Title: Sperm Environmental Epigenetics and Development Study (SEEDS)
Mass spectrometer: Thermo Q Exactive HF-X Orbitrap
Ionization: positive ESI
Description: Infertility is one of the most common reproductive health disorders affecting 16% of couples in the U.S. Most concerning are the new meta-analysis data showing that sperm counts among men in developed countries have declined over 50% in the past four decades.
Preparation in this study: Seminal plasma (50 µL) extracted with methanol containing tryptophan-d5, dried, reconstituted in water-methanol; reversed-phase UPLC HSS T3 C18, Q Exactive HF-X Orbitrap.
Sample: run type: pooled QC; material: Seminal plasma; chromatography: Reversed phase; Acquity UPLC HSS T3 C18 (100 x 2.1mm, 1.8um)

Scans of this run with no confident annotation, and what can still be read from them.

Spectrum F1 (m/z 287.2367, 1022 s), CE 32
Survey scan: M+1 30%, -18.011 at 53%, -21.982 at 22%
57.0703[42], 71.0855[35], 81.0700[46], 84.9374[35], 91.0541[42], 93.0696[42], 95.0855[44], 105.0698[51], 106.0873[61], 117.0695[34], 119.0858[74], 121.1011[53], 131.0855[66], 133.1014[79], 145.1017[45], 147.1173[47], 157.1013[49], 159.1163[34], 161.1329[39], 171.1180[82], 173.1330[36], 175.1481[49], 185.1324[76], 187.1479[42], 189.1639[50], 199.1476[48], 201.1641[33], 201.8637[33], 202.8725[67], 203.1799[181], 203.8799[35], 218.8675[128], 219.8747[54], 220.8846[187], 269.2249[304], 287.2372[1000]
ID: The ion is C20H31O+.
Annotated peaks: 57.0703: C4H9+ | 71.0855: C5H11+ | 81.0700: C6H9+ | 91.0541: C7H7+ | 93.0696: C7H9+ | 95.0855: C7H11+ | 105.0698: C8H9+ | 117.0695: C9H9+ | 119.0858: C9H11+ | 121.1011: C9H13+ | 131.0855: C10H11+ | 133.1014: C10H13+ | 145.1017: C11H13+ | 147.1173: C11H15+ | 157.1013: C12H13+ | 159.1163: C12H15+ | 161.1329: C12H17+ | 173.1330: C13H17+ | 175.1481: C13H19+ | 185.1324: C14H17+ | 187.1479: C14H19+ | 189.1639: C14H21+ (C6H10O lost) | 199.1476: C15H19+ (C5H12O lost) | 201.1641: C15H21+ (C5H10O lost) | 203.1799: C15H23+ (C5H8O lost) | 287.2372: C20H31O+ (precursor)

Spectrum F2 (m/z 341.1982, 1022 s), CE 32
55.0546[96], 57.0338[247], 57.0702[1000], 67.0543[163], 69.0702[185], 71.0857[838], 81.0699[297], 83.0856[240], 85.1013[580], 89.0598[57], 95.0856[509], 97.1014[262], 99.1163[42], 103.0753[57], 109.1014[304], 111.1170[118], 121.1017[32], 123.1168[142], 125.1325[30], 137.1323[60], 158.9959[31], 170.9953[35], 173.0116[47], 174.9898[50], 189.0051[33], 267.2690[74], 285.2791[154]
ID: By mass alone: 137.1323 C10H17+, 123.1168 C9H15+, 111.1170 C8H15+, 109.1014 C8H13+, 103.0753 C5H11O2+, 97.1014 C7H13+, 95.0856 C7H11+, 89.0598 C4H9O2+, 85.1013 C6H13+, 83.0856 C6H11+, 81.0699 C6H9+, 71.0857 C5H11+, 69.0702 C5H9+, 67.0543 C5H7+, 57.0702 C4H9+, 57.0338 C3H5O+, 55.0546 C4H7+. Ranked ion formulas (unconfirmed): C19H25N4O2+ (91% of fragment height). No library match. The spectrum may be mixed.

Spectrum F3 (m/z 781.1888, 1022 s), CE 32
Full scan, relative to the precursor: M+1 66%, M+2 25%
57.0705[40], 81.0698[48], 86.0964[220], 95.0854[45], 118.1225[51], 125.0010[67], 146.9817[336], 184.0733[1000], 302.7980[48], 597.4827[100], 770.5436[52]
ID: By mass alone: 118.1225 C6H16NO+, 86.0964 C5H12N+. Formula: undetermined. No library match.

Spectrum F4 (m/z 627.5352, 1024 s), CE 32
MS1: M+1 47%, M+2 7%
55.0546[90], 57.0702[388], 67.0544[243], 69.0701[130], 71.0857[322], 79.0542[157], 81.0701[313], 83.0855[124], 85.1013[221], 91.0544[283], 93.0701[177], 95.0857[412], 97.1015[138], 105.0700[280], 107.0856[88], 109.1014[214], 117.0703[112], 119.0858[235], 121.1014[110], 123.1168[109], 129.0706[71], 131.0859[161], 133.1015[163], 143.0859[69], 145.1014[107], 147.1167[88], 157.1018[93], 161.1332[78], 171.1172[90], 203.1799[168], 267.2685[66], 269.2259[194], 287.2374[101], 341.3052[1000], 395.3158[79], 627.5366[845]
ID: Best ion formula, uncertain: C41H71O4+.
Annotated peaks: 55.0546: C4H7+ | 57.0702: C4H9+ | 67.0544: C5H7+ | 69.0701: C5H9+ | 71.0857: C5H11+ | 79.0542: C6H7+ | 81.0701: C6H9+ | 83.0855: C6H11+ | 85.1013: C6H13+ | 91.0544: C7H7+ | 93.0701: C7H9+ | 95.0857: C7H11+ | 97.1015: C7H13+ | 105.0700: C8H9+ | 107.0856: C8H11+ | 109.1014: C8H13+ | 117.0703: C9H9+ | 119.0858: C9H11+ | 121.1014: C9H13+ | 123.1168: C9H15+ | 129.0706: C10H9+ | 131.0859: C10H11+ | 133.1015: C10H13+ | 143.0859: C11H11+ | 145.1014: C11H13+ | 147.1167: C11H15+ | 157.1018: C12H13+ | 161.1332: C12H17+ | 171.1172: C13H15+ | 203.1799: C15H23+ | 267.2685: C18H35O+ | 269.2259: C20H29+ | 287.2374: C20H31O+ | 341.3052: C21H41O3+ | 395.3158: C24H43O4+ | 627.5366: C41H71O4+ (precursor)

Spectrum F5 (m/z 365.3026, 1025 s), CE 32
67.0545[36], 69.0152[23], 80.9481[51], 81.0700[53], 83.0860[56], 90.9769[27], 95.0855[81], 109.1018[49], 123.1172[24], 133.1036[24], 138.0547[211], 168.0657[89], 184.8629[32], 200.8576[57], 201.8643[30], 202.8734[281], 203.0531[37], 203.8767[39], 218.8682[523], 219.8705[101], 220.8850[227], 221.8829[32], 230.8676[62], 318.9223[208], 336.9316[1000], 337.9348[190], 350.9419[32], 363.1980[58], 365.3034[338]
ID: By mass alone: 138.0547 C7H8NO2+, 95.0855 C7H11+, 83.0860 C6H11+, 81.0700 C6H9+. Formula: undetermined. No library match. The spectrum may be mixed.

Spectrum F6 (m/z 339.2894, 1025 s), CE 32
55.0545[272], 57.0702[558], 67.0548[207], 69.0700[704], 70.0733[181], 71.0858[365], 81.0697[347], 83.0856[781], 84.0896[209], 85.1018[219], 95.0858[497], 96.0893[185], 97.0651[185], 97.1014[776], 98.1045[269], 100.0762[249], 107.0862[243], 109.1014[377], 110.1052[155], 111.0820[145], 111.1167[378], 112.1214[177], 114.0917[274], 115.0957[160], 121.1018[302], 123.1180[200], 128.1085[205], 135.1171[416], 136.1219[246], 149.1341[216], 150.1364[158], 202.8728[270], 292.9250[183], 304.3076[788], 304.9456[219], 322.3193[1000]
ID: The ion is C21H39O3+. Likely class: Glycerolipids. Possibly formed in the source. The spectrum may be mixed.
Annotated peaks: 55.0545: C4H7+ | 57.0702: C4H9+ | 67.0548: C5H7+ | 69.0700: C5H9+ | 71.0858: C5H11+ | 81.0697: C6H9+ | 83.0856: C6H11+ | 85.1018: C6H13+ | 95.0858: C7H11+ | 97.0651: C6H9O+ | 97.1014: C7H13+ | 107.0862: C8H11+ | 109.1014: C8H13+ | 111.1167: C8H15+ | 121.1018: C9H13+ | 135.1171: C10H15+

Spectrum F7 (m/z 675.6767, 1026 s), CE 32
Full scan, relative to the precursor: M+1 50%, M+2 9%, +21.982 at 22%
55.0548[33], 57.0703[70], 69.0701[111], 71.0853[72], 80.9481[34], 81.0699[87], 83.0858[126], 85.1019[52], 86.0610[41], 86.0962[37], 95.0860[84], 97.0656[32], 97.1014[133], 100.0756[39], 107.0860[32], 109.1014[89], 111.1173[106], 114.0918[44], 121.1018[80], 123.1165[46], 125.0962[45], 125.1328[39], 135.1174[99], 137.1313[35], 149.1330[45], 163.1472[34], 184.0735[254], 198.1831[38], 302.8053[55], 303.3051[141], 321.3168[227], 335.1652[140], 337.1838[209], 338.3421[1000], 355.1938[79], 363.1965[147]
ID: The ion is C44H87N2O2+. This scan alone may not settle the call.
Annotated peaks: 57.0703: C4H9+ | 69.0701: C5H9+ | 71.0853: C5H11+ | 81.0699: C6H9+ | 83.0858: C6H11+ | 85.1019: C6H13+ | 86.0610: C4H8NO+ | 95.0860: C7H11+ | 97.1014: C7H13+ | 109.1014: C8H13+ | 111.1173: C8H15+ | 114.0918: C6H12NO+ | 121.1018: C9H13+ | 123.1165: C9H15+ | 125.0962: C8H13O+ | 135.1174: C10H15+ | 149.1330: C11H17+ | 303.3051: C22H39+ | 338.3421: C22H44NO+

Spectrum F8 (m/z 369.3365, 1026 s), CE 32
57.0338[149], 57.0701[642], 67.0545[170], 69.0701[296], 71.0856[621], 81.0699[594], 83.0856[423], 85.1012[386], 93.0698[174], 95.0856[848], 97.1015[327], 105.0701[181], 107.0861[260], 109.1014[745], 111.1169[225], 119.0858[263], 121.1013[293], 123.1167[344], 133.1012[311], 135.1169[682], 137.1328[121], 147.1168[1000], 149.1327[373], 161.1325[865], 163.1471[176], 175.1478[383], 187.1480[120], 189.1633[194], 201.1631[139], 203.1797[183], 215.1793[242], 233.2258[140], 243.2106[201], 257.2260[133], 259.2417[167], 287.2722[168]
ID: Ranked ion formulas (unconfirmed): C23H45O3+ (96% of fragment height). If C23H45O3+: peaks explained: 201.1631 C15H21+, 189.1633 C14H21+, 187.1480 C14H19+, 175.1478 C13H19+, 161.1325 C12H17+, 149.1327 C11H17+, 147.1168 C11H15+, 137.1328 C10H17+, 135.1169 C10H15+, 133.1012 C10H13+, 123.1167 C9H15+, 121.1013 C9H13+, 119.0858 C9H11+, 111.1169 C8H15+, 109.1014 C8H13+, 107.0861 C8H11+, 105.0701 C8H9+, 97.1015 C7H13+, 95.0856 C7H11+, 93.0698 C7H9+, 85.1012 C6H13+, 83.0856 C6H11+, 81.0699 C6H9+, 71.0856 C5H11+, 69.0701 C5H9+, 67.0545 C5H7+, 57.0701 C4H9+, 57.0338 C3H5O+. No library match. The spectrum may be mixed.

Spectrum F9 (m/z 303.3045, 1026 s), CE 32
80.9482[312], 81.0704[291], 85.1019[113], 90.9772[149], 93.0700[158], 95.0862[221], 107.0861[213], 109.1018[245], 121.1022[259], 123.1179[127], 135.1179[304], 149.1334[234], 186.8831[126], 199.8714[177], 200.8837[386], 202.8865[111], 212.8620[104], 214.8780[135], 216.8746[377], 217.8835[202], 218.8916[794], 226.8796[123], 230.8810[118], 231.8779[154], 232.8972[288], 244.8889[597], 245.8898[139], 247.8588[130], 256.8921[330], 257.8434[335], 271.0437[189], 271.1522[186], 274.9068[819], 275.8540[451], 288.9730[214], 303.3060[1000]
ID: The ion is C22H39+. This scan alone may not settle the call. Some main peaks are unassigned, so the spectrum may be mixed. The spectrum may be mixed.

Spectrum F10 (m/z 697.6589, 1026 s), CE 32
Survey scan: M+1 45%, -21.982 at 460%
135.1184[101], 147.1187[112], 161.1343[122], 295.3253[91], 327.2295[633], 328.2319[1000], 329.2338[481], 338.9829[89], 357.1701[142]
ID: Best ion formula, uncertain: C44H86N2NaO2+. Another ion of the same compound would help confirm this.

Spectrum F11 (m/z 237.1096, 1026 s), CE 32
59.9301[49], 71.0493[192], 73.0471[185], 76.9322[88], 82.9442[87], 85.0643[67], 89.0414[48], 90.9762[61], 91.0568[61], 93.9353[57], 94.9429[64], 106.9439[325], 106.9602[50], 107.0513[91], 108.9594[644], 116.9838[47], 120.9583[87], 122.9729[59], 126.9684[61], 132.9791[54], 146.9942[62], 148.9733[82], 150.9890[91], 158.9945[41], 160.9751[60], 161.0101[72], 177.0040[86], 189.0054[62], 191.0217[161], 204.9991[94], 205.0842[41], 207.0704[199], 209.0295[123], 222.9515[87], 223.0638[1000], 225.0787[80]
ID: Likely siloxane background ion. This scan alone may not settle the call. The spectrum may be mixed.

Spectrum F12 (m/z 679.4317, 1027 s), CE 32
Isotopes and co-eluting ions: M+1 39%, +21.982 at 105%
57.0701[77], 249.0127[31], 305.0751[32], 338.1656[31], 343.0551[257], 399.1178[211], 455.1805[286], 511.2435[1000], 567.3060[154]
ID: By mass alone: 57.0701 C4H9+. Ranked ion formulas (unconfirmed): C40H59N2O7+ (92% of fragment height). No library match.

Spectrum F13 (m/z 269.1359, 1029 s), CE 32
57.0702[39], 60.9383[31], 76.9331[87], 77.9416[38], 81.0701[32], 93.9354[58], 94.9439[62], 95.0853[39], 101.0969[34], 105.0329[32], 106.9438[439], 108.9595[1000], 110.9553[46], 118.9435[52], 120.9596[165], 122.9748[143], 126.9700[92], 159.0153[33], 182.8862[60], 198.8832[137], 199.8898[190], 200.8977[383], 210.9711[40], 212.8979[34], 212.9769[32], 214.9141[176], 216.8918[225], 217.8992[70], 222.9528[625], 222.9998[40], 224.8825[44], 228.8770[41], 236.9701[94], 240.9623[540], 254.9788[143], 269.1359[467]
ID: Best ion formula, uncertain: C12H22NaO5+. The call may need more than this one scan. Some main peaks are unassigned, so the spectrum may be mixed. The spectrum may be mixed.

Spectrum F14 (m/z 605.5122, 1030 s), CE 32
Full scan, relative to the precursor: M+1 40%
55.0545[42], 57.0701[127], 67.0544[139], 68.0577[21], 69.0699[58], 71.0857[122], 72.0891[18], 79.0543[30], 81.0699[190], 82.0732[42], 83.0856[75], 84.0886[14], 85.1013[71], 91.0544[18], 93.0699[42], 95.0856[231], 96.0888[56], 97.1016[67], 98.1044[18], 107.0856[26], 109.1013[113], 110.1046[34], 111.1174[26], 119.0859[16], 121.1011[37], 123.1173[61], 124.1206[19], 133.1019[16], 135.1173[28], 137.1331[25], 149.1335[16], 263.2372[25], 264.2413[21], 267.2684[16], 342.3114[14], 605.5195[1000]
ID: By mass alone: 137.1331 C10H17+, 135.1173 C10H15+, 133.1019 C10H13+, 123.1173 C9H15+, 121.1011 C9H13+, 119.0859 C9H11+, 111.1174 C8H15+, 109.1013 C8H13+, 107.0856 C8H11+, 97.1016 C7H13+, 95.0856 C7H11+, 93.0699 C7H9+, 91.0544 C7H7+, 85.1013 C6H13+, 83.0856 C6H11+, 81.0699 C6H9+, 79.0543 C6H7+, 71.0857 C5H11+, 69.0699 C5H9+, 67.0544 C5H7+, 57.0701 C4H9+, 55.0545 C4H7+. Ranked ion formulas (unconfirmed): C38H69O5+ (88% of fragment height). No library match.

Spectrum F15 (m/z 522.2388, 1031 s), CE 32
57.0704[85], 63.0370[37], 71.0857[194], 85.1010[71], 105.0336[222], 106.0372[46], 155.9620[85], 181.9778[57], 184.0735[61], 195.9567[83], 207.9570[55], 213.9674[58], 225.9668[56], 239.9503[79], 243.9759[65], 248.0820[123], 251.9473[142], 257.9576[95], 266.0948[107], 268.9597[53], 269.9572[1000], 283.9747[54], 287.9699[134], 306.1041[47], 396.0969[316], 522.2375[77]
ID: By mass alone: 85.1010 C6H13+, 71.0857 C5H11+, 57.0704 C4H9+. Formula: undetermined. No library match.
